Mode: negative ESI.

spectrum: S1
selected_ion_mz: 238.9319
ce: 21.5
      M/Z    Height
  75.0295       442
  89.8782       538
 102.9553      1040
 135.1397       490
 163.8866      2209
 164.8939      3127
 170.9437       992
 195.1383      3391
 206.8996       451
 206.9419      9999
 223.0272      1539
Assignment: Reads as inorganic or metal-containing ion. Estimated probability 0.80. Eluted at 36.2 min.

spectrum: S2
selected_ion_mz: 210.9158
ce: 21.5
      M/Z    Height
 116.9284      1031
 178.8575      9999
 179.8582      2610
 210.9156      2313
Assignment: Reads as inorganic or metal-containing ion. Estimated probability 0.80. The spectrum may be mixed. Eluted at 36.2 min.

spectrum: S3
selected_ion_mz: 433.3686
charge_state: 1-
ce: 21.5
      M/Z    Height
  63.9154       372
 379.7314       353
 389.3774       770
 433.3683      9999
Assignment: Ion formula probably C28H49O3-. Estimated probability 0.89. Eluted at 36.2 min.
Fragment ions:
- 433.3683 precursor
- 389.3774 C27H49O- (CO2 lost)

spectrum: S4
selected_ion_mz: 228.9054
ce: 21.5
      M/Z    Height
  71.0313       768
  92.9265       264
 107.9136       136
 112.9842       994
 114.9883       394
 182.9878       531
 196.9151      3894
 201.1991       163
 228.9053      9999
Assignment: Reads as inorganic or metal-containing ion. Estimated probability 0.80. Eluted at 36.2 min.

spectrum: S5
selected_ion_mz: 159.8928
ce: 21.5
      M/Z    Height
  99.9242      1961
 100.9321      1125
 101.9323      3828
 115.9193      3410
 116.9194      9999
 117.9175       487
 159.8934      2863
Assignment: Reads as inorganic or metal-containing ion. Estimated probability 0.80. The spectrum may be mixed. Eluted at 36.2 min.

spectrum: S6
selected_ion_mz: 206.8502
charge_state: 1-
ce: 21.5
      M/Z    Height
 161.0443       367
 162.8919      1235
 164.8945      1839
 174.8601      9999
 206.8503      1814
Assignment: Reads as inorganic or metal-containing ion. Estimated probability 0.80. Eluted at 36.2 min.

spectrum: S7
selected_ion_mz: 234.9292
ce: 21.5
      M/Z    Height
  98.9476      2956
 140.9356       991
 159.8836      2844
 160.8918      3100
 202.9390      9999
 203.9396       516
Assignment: Reads as inorganic or metal-containing ion. Estimated probability 0.80. Eluted at 36.2 min.

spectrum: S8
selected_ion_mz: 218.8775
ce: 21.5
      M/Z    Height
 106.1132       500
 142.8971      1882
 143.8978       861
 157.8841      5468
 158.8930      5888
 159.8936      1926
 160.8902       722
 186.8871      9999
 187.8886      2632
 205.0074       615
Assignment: Reads as inorganic or metal-containing ion. Estimated probability 0.80. Eluted at 36.2 min.

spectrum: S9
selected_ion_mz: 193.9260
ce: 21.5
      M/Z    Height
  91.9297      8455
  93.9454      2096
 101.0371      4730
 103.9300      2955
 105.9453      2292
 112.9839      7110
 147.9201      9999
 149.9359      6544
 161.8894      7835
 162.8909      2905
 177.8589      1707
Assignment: Reads as inorganic or metal-containing ion. Estimated probability 0.80. The spectrum may be mixed. Eluted at 36.2 min.

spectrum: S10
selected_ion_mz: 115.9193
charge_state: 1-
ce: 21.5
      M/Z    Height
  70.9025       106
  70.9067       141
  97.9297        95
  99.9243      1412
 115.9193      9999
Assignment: Reads as inorganic or metal-containing ion. A better scan would help confirm this. Estimated probability 0.78. Eluted at 36.2 min.

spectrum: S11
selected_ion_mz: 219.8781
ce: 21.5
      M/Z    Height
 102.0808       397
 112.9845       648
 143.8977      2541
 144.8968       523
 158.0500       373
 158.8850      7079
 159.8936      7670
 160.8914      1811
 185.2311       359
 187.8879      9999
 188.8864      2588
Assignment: Reads as inorganic or metal-containing ion. Estimated probability 0.80. Eluted at 36.2 min.

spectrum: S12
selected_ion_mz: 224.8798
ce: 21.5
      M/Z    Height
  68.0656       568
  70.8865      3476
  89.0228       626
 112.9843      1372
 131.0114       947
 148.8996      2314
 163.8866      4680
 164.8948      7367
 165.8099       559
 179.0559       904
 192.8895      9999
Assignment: Reads as inorganic or metal-containing ion. Estimated probability 0.80. Eluted at 36.2 min.

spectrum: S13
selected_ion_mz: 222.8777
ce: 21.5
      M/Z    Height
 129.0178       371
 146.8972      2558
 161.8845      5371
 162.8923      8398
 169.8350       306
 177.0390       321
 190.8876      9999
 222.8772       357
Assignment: Reads as inorganic or metal-containing ion. Estimated probability 0.80. Eluted at 36.2 min.

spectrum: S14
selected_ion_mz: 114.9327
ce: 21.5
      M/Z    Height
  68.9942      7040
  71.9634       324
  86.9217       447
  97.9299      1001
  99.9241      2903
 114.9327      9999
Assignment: Reads as inorganic or metal-containing ion. A better scan would help confirm this. Estimated probability 0.78. The spectrum may be mixed. Eluted at 36.2 min.

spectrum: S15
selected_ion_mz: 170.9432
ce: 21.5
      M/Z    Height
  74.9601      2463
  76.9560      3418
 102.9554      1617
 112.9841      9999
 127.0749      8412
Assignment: Reads as inorganic or metal-containing ion. Estimated probability 0.80. The spectrum may be mixed. Eluted at 36.2 min.

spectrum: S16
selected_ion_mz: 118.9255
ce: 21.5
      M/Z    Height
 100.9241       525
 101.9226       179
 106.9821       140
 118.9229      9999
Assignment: Reads as inorganic or metal-containing ion. Estimated probability 0.80. The spectrum may be mixed. Eluted at 36.2 min.

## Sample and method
Organism: Solanum lycopersicum
Mass spectrometer: Thermo Q Exactive Plus Orbitrap
Treatment: control (no waterlogging)
Extract: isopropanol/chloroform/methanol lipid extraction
Strain: Moneymaker
Method: C30 reversed phase, negative mode
Material: roots
Study: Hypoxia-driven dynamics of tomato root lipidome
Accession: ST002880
